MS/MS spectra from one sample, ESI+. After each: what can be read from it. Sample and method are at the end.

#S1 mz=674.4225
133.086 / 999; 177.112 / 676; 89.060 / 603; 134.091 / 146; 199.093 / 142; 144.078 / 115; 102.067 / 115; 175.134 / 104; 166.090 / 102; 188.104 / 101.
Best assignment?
Small ions: 89.060 C4H9O2+. Often a marker: 89.060 (polyethylene glycol unit); isomers are possible. Elutes at 7.0 min.

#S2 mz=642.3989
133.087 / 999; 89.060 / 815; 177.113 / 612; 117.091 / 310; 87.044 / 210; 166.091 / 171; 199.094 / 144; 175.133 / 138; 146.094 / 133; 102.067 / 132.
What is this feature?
Small ions: 117.091 C6H13O2+, 89.060 C4H9O2+, 87.044 C4H7O2+. Often a marker: 89.060 (polyethylene glycol unit); isomers are possible. Elutes at 7.0 min.

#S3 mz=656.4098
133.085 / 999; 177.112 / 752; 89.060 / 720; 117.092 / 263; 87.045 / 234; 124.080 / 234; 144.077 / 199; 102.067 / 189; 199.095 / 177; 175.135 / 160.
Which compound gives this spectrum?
Small ions: 144.077 C5H10N3O2+, 89.060 C4H9O2+, 87.045 C4H7O2+. Often a marker: 89.060 (polyethylene glycol unit); isomers are possible. Elutes at 7.0 min.

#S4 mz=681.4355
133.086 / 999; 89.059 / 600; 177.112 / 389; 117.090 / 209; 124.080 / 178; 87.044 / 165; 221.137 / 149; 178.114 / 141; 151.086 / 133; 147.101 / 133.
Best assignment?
Small ions: 89.059 C4H9O2+, 87.044 C4H7O2+. Often a marker: 89.059 (polyethylene glycol unit); isomers are possible. Elutes at 7.0 min.

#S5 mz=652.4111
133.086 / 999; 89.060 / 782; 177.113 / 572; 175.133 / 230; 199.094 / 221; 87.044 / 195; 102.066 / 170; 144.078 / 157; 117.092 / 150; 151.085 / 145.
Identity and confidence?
[M+NH4]+ of C28H58O15, probably HO-PEG14-OH, OCCOCCOCCOCCOCCOCCOCCOCCOCCOCCOCCOCCOCCOCCO. Likely class: Organooxygen compounds. Estimated probability 0.85. Elutes at 7.1 min.
Peak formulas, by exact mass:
  m/z 87.044 C4H7O2+
  m/z 89.060 C4H9O2+ (*CCOCCO)
  m/z 175.133 C9H19O3+
Chance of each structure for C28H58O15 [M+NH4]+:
  HO-PEG14-OH, OCCOCCOCCOCCOCCOCCOCCOCCOCCOCCOCCOCCOCCOCCO 0.85
  not listed 0.15

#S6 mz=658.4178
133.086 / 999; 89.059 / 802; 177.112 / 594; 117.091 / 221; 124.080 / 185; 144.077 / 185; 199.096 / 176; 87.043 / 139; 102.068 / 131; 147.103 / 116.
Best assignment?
Small ions: 144.077 C5H10N3O2+, 117.091 C6H13O2+, 89.059 C4H9O2+, 87.043 C4H7O2+. Often a marker: 89.059 (polyethylene glycol unit); isomers are possible. Elutes at 7.1 min.

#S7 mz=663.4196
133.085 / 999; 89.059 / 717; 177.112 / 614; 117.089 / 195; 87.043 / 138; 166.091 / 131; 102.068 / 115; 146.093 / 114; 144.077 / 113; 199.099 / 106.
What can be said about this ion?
Small ions: 89.059 C4H9O2+. Often a marker: 89.059 (polyethylene glycol unit); isomers are possible. Elutes at 7.1 min.

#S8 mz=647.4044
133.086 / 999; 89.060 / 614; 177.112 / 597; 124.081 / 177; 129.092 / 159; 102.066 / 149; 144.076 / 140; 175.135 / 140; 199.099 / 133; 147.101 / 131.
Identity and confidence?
Small ions: 144.076 C5H10N3O2+, 102.066 C3H8N3O+, 89.060 C4H9O2+. Often a marker: 89.060 (polyethylene glycol unit); isomers are possible. Elutes at 7.1 min.

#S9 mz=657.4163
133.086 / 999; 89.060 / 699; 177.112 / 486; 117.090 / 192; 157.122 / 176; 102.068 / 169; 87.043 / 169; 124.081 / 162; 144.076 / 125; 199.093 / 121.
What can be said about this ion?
Small ions: 157.122 C9H17O2+, 144.076 C5H10N3O2+, 89.060 C4H9O2+. Often a marker: 89.060 (polyethylene glycol unit); isomers are possible. Elutes at 7.1 min.

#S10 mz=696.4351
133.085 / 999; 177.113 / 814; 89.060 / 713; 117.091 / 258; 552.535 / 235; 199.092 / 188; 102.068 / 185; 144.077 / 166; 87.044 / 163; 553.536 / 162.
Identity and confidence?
Small ions: 89.060 C4H9O2+, 87.044 C4H7O2+. Often a marker: 89.060 (polyethylene glycol unit); isomers are possible. Elutes at 7.2 min.

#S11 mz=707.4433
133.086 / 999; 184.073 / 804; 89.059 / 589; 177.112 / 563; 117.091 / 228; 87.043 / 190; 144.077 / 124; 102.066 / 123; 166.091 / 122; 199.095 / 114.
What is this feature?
Small ions: 102.066 C3H8N3O+, 89.059 C4H9O2+, 87.043 C4H7O2+. Often a marker: 89.059 (polyethylene glycol unit); isomers are possible. Elutes at 7.2 min.

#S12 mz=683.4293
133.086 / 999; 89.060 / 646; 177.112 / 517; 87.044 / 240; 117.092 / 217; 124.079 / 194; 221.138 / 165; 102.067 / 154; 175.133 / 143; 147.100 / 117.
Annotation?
Small ions: 117.092 C6H13O2+, 89.060 C4H9O2+, 87.044 C4H7O2+. Often a marker: 89.060 (polyethylene glycol unit); isomers are possible. Elutes at 7.2 min.

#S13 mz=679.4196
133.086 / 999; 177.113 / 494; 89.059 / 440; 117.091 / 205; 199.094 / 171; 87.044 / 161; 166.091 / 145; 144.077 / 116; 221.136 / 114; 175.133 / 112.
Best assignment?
Small ions: 144.077 C5H10N3O2+, 117.091 C6H13O2+, 89.059 C4H9O2+, 87.044 C4H7O2+. Often a marker: 89.059 (polyethylene glycol unit); isomers are possible. Elutes at 7.2 min.

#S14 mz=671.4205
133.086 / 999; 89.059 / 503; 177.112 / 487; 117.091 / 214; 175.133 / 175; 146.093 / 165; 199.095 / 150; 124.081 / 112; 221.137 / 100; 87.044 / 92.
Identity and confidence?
Best ion formula, uncertain: C32H63O14+. Estimated probability 0.60. Elutes at 7.3 min.
Peak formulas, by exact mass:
  m/z 87.044 C4H7O2+
  m/z 89.059 C4H9O2+
  m/z 117.091 C6H13O2+
  m/z 175.133 C9H19O3+
  m/z 221.137 C10H21O5+

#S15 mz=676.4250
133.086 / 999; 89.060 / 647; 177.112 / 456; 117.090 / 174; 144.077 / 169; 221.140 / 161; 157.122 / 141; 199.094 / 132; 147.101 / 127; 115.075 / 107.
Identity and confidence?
Small ions: 157.122 C9H17O2+, 89.060 C4H9O2+. Often a marker: 89.060 (polyethylene glycol unit); isomers are possible. Elutes at 7.3 min.

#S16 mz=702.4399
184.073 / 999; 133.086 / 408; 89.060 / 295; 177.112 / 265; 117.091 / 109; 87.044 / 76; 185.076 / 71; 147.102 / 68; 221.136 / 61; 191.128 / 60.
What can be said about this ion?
Small ions: 147.102 C7H15O3+, 117.091 C6H13O2+, 89.060 C4H9O2+, 87.044 C4H7O2+. Often a marker: 89.060 (polyethylene glycol unit); isomers are possible. Elutes at 7.3 min.

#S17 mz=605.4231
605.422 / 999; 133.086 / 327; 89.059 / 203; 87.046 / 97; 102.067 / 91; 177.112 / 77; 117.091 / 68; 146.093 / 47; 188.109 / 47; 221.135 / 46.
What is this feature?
Likely Polidocanol, CCCCCCCCCCCCOCCOCCOCCOCCOCCOCCOCCOCCOCCO or a close isomer (C30H62O10, [M+Na]+). This ion alone may not settle the call. Estimated probability 0.74. Elutes at 7.3 min.
Peak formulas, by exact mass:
  m/z 89.059 C4H9O2+
  m/z 117.091 C6H13O2+
  m/z 605.422 precursor

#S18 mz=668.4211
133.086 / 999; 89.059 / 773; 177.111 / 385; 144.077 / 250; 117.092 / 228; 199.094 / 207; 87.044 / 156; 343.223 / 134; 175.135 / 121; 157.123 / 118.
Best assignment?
Best ion formula, uncertain: C36H62NO8S+. Estimated probability 0.73. Elutes at 7.3 min.
Peak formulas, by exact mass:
  m/z 87.044 C4H7O2+
  m/z 157.123 C9H17O2+
  m/z 175.135 C12H17N+•

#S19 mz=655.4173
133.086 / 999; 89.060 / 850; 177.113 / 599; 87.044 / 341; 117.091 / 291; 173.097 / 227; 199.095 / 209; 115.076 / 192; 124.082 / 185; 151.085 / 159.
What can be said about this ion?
Small ions: 117.091 C6H13O2+, 115.076 C6H11O2+, 89.060 C4H9O2+, 87.044 C4H7O2+. Often a marker: 89.060 (polyethylene glycol unit); isomers are possible. Elutes at 7.4 min.

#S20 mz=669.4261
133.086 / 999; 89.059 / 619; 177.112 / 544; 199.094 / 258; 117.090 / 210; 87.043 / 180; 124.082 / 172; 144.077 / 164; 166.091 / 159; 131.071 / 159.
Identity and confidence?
Small ions: 144.077 C5H10N3O2+, 131.071 C6H11O3+, 89.059 C4H9O2+, 87.043 C4H7O2+. Often a marker: 89.059 (polyethylene glycol unit); isomers are possible. Elutes at 7.4 min.

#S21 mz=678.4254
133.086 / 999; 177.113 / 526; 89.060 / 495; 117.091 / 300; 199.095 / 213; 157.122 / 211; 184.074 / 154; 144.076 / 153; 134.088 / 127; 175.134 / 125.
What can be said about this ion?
Small ions: 157.122 C9H17O2+, 144.076 C5H10N3O2+, 89.060 C4H9O2+. Often a marker: 89.060 (polyethylene glycol unit); isomers are possible. Elutes at 7.4 min.

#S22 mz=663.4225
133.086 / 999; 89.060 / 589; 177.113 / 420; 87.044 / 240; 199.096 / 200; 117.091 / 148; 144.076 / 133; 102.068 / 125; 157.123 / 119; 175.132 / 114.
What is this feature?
Small ions: 89.060 C4H9O2+, 87.044 C4H7O2+. Often a marker: 89.060 (polyethylene glycol unit); isomers are possible. Elutes at 7.4 min.

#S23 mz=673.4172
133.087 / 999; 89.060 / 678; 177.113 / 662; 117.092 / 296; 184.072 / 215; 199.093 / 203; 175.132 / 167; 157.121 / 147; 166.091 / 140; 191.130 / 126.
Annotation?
Small ions: 117.092 C6H13O2+, 89.060 C4H9O2+. Often a marker: 89.060 (polyethylene glycol unit); isomers are possible. Elutes at 7.4 min.

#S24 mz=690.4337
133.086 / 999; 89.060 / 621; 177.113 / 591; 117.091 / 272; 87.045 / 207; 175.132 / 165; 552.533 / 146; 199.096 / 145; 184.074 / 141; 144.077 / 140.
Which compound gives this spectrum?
Best ion formula, uncertain: C35H62NO12+. The selected precursor is its M+2 isotope peak. Estimated probability 0.68. Elutes at 7.4 min.

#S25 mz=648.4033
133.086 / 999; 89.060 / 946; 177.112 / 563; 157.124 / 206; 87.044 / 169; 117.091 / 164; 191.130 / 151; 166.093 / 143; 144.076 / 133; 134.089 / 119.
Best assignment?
Small ions: 89.060 C4H9O2+, 87.044 C4H7O2+. Often a marker: 89.060 (polyethylene glycol unit); isomers are possible. Elutes at 7.5 min.

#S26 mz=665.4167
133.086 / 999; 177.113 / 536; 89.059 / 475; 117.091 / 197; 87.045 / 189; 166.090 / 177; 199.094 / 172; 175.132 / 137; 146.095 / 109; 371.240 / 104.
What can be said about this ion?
Small ions: 89.059 C4H9O2+, 87.045 C4H7O2+. Often a marker: 89.059 (polyethylene glycol unit); isomers are possible. Elutes at 7.5 min.

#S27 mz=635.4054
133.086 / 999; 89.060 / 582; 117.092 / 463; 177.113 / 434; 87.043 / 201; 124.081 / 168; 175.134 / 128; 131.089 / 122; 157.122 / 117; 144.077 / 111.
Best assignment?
Small ions: 117.092 C6H13O2+, 89.060 C4H9O2+, 87.043 C4H7O2+. Often a marker: 89.060 (polyethylene glycol unit); isomers are possible. Elutes at 7.5 min.

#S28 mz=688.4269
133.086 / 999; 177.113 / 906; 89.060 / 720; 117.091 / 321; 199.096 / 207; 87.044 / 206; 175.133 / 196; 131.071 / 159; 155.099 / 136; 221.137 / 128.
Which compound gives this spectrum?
Best ion formula, uncertain: C35H62NO12+. Estimated probability 0.73. Elutes at 7.5 min.
Peak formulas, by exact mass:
  m/z 87.044 C4H7O2+
  m/z 89.060 C4H9O2+
  m/z 117.091 C6H13O2+
  m/z 131.071 C6H11O3+
  m/z 175.133 C9H19O3+
  m/z 199.096 C10H15O4+

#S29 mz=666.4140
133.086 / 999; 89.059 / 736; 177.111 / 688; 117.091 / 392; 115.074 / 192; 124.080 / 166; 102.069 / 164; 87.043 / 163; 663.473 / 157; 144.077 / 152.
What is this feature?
Small ions: 144.077 C5H10N3O2+, 117.091 C6H13O2+, 89.059 C4H9O2+. Often a marker: 89.059 (polyethylene glycol unit); isomers are possible. Elutes at 7.5 min.

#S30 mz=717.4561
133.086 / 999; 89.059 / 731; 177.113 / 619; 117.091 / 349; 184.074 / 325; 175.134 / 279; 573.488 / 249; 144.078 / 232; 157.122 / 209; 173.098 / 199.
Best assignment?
Small ions: 89.059 C4H9O2+. Often a marker: 89.059 (polyethylene glycol unit); isomers are possible. Elutes at 7.5 min.

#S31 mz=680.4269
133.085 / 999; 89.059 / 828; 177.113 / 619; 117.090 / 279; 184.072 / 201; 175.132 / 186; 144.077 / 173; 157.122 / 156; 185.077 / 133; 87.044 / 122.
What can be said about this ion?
Small ions: 144.077 C5H10N3O2+, 89.059 C4H9O2+, 87.044 C4H7O2+. Often a marker: 89.059 (polyethylene glycol unit); isomers are possible. Elutes at 7.5 min.

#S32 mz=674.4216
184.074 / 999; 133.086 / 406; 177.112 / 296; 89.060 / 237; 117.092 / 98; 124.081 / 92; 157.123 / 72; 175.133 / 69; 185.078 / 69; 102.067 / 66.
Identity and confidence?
Tentatively the lipid PS O-29:4 (C35H62NO9P, [M+H]+). The selected precursor is its M+2 isotope peak. Estimated probability 0.52. Elutes at 7.5 min.

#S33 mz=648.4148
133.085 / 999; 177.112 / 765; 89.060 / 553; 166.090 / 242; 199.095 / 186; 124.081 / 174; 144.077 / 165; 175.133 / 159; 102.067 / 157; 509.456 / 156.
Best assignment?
Small ions: 144.077 C5H10N3O2+, 89.060 C4H9O2+. Often a marker: 89.060 (polyethylene glycol unit); isomers are possible. Elutes at 7.5 min.

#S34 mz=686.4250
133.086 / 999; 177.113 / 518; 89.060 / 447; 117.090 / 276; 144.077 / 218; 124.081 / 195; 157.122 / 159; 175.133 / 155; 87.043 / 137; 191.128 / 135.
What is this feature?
Small ions: 89.060 C4H9O2+. Often a marker: 89.060 (polyethylene glycol unit); isomers are possible. Elutes at 7.5 min.

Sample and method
Species: Homo sapiens
MS platform: maXis
Treatment: after tooth brushing
Extract: methanol
Time: time point 2
Material: saliva
Dataset: SEED - Saliva Metabolomics
